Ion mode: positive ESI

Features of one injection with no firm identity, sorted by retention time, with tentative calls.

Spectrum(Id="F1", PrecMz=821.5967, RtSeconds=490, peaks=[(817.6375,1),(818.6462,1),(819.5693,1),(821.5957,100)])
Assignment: Tentative composition C42H86NaO13+. Another ion of the same compound would help confirm this.

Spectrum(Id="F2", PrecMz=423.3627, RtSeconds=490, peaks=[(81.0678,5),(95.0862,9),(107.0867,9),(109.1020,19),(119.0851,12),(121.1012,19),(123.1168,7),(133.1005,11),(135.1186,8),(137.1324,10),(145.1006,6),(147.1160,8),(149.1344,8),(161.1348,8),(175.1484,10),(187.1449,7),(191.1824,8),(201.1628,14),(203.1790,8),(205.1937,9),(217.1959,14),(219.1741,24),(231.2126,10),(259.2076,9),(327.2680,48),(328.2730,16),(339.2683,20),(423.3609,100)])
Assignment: Likely formula C30H46O ([M+H]+, ion C30H47O+).
Peak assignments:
  423.3609 precursor
  339.2683 C24H35O+ (C6H12 lost)
  327.2680 C23H35O+ (C7H12 lost)
  219.1741 C15H23O+
  205.1937 C15H25+
  203.1790 C15H23+
  201.1628 C15H21+
  175.1484 C13H19+
  147.1160 C11H15+
  145.1006 C11H13+
  137.1324 C10H17+
  133.1005 C10H13+
  123.1168 C9H15+
  121.1012 C9H13+
  119.0851 C9H11+
  95.0862 C7H11+

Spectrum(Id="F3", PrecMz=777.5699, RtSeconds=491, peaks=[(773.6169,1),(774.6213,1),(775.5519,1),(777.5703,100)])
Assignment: Tentative composition C40H82NaO12+. Another ion of the same compound would help confirm this.

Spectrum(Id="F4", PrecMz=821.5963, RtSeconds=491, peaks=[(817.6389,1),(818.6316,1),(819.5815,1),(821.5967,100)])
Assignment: Tentative composition C42H86NaO13+. Another ion of the same compound would help confirm this.

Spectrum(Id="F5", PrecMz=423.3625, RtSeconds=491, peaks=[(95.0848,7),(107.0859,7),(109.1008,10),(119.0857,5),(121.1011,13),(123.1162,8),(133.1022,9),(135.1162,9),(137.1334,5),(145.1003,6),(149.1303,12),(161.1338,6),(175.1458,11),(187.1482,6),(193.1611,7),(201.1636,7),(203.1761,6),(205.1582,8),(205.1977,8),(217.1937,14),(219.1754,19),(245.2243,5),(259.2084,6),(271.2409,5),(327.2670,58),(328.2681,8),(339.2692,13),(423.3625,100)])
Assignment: Likely formula C30H46O ([M+H]+, ion C30H47O+).
Peak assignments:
  423.3625 precursor
  339.2692 C24H35O+ (C6H12 lost)
  327.2670 C23H35O+ (C7H12 lost)
  271.2409 C20H31+
  217.1937 C16H25+
  205.1582 C14H21O+
  201.1636 C15H21+
  187.1482 C14H19+
  145.1003 C11H13+
  135.1162 C10H15+
  123.1162 C9H15+
  121.1011 C9H13+
  119.0857 C9H11+
  109.1008 C8H13+
  107.0859 C8H11+
  95.0848 C7H11+

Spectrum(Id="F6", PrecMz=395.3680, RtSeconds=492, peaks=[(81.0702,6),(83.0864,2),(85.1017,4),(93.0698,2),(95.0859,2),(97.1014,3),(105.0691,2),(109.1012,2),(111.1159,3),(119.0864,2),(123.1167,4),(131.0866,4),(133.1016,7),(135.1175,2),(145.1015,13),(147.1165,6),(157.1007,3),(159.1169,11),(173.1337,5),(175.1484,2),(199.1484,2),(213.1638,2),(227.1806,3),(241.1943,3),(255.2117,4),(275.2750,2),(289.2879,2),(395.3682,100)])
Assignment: Tentative composition C29H47+. Likely class: Steroids and steroid derivatives.
Peak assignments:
  395.3682 precursor
  289.2879 C21H37+
  241.1943 C18H25+
  213.1638 C16H21+
  199.1484 C15H19+
  175.1484 C13H19+
  159.1169 C12H15+
  157.1007 C12H13+
  147.1165 C11H15+
  145.1015 C11H13+
  135.1175 C10H15+
  133.1016 C10H13+
  123.1167 C9H15+
  111.1159 C8H15+
  109.1012 C8H13+
  105.0691 C8H9+
  97.1014 C7H13+
  95.0859 C7H11+
  93.0698 C7H9+
  85.1017 C6H13+
  81.0702 C6H9+
Structure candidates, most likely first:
  Ikshusterol, CCC(CCC(C)C1CCC2C3C(O)C=C4CC(O)CCC4(C)C3CCC12C)C(C)C as [M+H-2H2O]+: 19%
  Stigmast-4-ene-3,6-diol, CCC(CCC(C)C1CCC2C3CC(O)C4=CC(O)CCC4(C)C3CCC12C)C(C)C as [M+H-2H2O]+: 4%
  CCC(CCC(C)C1CCC2C3C=CC4=CC=CCC4(C)C3CCC12C)C(C)C as [M+H]+: 4%
  other: 73%

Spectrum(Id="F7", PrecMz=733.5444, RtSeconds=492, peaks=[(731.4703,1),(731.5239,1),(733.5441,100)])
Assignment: Tentative composition C38H78NaO11+. Another ion of the same compound would help confirm this.

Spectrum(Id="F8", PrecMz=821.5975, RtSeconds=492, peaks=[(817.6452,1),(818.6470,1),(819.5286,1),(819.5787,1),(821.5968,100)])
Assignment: Tentative composition C42H86NaO13+. Another ion of the same compound would help confirm this.

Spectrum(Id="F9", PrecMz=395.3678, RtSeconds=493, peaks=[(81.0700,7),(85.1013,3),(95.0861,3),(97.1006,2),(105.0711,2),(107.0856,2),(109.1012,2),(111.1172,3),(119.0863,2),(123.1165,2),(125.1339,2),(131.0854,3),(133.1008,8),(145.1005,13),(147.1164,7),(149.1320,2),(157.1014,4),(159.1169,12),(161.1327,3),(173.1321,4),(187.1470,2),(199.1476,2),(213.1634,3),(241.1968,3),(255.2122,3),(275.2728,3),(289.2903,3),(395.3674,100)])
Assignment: Tentative composition C29H47+. Likely class: Steroids and steroid derivatives.
Peak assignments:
  395.3674 precursor
  275.2728 C20H35+
  213.1634 C16H21+
  199.1476 C15H19+
  187.1470 C14H19+
  173.1321 C13H17+
  161.1327 C12H17+
  159.1169 C12H15+
  157.1014 C12H13+
  149.1320 C11H17+
  147.1164 C11H15+
  145.1005 C11H13+
  133.1008 C10H13+
  131.0854 C10H11+
  123.1165 C9H15+
  111.1172 C8H15+
  109.1012 C8H13+
  107.0856 C8H11+
  97.1006 C7H13+
  95.0861 C7H11+
  85.1013 C6H13+
  81.0700 C6H9+
Structure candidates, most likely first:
  Ikshusterol, CCC(CCC(C)C1CCC2C3C(O)C=C4CC(O)CCC4(C)C3CCC12C)C(C)C as [M+H-2H2O]+: 19%
  Stigmast-4-ene-3,6-diol, CCC(CCC(C)C1CCC2C3CC(O)C4=CC(O)CCC4(C)C3CCC12C)C(C)C as [M+H-2H2O]+: 4%
  CCC(CCC(C)C1CCC2C3C=CC4=CC=CCC4(C)C3CCC12C)C(C)C as [M+H]+: 4%
  other: 73%

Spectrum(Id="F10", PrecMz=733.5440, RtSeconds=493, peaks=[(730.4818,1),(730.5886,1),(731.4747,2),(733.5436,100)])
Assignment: Tentative composition C38H78NaO11+. Another ion of the same compound would help confirm this.

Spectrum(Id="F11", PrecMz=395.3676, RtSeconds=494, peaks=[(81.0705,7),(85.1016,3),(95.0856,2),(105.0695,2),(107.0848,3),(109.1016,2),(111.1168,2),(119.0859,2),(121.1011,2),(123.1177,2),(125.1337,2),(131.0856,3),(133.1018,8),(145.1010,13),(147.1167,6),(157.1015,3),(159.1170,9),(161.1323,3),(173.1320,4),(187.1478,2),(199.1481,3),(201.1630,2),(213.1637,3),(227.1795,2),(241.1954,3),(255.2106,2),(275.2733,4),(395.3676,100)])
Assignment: Tentative composition C29H47+. Likely class: Steroids and steroid derivatives.
Peak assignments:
  395.3676 precursor
  275.2733 C20H35+
  255.2106 C19H27+
  241.1954 C18H25+
  227.1795 C17H23+
  213.1637 C16H21+
  201.1630 C15H21+
  199.1481 C15H19+
  187.1478 C14H19+
  173.1320 C13H17+
  161.1323 C12H17+
  159.1170 C12H15+
  157.1015 C12H13+
  147.1167 C11H15+
  145.1010 C11H13+
  133.1018 C10H13+
  131.0856 C10H11+
  121.1011 C9H13+
  119.0859 C9H11+
  111.1168 C8H15+
  109.1016 C8H13+
  107.0848 C8H11+
  105.0695 C8H9+
  95.0856 C7H11+
  85.1016 C6H13+
  81.0705 C6H9+
Structure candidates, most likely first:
  Ikshusterol, CCC(CCC(C)C1CCC2C3C(O)C=C4CC(O)CCC4(C)C3CCC12C)C(C)C as [M+H-2H2O]+: 19%
  Stigmast-4-ene-3,6-diol, CCC(CCC(C)C1CCC2C3CC(O)C4=CC(O)CCC4(C)C3CCC12C)C(C)C as [M+H-2H2O]+: 4%
  CCC(CCC(C)C1CCC2C3C=CC4=CC=CCC4(C)C3CCC12C)C(C)C as [M+H]+: 4%
  other: 73%

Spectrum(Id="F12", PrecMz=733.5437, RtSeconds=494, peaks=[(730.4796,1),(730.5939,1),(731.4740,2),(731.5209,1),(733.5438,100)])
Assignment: Tentative composition C38H78NaO11+. Another ion of the same compound would help confirm this.

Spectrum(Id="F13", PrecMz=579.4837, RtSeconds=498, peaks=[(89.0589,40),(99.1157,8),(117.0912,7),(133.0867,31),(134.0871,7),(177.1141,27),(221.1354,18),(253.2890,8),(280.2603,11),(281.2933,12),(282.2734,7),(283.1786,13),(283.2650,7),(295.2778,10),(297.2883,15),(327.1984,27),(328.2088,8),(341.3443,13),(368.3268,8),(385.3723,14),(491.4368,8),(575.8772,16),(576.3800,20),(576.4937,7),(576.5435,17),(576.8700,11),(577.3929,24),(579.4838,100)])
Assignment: The ion is C32H67O8+. A better scan would help confirm this.

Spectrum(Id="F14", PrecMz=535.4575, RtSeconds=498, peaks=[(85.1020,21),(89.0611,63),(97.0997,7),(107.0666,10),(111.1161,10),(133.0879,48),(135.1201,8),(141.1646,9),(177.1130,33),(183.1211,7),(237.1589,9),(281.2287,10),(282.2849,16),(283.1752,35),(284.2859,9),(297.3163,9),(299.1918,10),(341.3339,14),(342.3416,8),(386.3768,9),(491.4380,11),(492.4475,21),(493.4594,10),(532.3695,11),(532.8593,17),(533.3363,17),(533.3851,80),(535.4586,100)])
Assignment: Tentative composition C30H63O7+.

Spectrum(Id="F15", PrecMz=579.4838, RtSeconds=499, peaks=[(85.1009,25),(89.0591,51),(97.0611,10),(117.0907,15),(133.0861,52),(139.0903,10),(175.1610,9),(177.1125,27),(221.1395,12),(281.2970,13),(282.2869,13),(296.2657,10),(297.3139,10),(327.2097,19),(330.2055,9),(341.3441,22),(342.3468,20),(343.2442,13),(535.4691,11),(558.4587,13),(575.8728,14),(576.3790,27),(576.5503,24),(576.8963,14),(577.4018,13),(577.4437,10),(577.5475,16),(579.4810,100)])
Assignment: Tentative composition C32H67O8+.

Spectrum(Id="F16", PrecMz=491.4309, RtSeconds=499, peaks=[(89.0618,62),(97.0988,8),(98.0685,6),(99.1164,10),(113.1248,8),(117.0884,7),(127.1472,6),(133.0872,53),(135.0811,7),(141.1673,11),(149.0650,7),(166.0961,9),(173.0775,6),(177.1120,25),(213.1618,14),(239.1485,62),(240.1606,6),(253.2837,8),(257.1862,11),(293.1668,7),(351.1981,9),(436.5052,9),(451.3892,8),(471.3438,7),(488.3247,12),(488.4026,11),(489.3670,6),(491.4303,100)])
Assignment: Likely formula C28H58O6 ([M+H]+, ion C28H59O6+).

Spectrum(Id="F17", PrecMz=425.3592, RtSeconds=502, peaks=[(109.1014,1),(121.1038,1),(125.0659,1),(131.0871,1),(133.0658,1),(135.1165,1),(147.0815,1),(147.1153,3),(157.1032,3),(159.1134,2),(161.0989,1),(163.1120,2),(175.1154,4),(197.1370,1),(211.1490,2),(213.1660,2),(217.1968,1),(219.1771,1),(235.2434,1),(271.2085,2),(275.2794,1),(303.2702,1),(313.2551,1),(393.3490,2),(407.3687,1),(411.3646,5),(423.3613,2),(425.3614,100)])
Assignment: Tentative composition C24H50NaO4+. Another ion of the same compound would help confirm this.

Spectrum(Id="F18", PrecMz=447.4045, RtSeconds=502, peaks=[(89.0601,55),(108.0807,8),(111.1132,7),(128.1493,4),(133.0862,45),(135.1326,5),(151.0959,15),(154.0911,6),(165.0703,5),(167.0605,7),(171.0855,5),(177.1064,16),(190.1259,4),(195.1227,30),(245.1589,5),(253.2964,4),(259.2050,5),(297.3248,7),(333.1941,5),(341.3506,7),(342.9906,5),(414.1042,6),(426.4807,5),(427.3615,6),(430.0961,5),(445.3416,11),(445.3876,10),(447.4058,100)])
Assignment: Tentative composition C26H55O5+.
Peak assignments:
  447.4058 precursor
  195.1227 C8H19O5+
  151.0959 C6H15O4+
Structure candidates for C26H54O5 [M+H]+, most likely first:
  2-[2-[2-(2-octadecoxyethoxy)ethoxy]ethoxy]ethanol, CCCCCCCCCCCCCCCCCCOCCOCCOCCOCCO: 31%
  other: 69%

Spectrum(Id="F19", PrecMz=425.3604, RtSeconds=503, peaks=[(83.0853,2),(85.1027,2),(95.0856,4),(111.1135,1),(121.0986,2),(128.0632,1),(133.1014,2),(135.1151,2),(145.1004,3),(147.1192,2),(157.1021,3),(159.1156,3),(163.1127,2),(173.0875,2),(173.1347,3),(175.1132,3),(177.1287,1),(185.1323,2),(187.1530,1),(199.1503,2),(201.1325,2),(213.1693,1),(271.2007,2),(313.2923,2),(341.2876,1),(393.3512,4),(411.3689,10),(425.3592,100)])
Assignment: Tentative composition C24H50NaO4+. Another ion of the same compound would help confirm this.
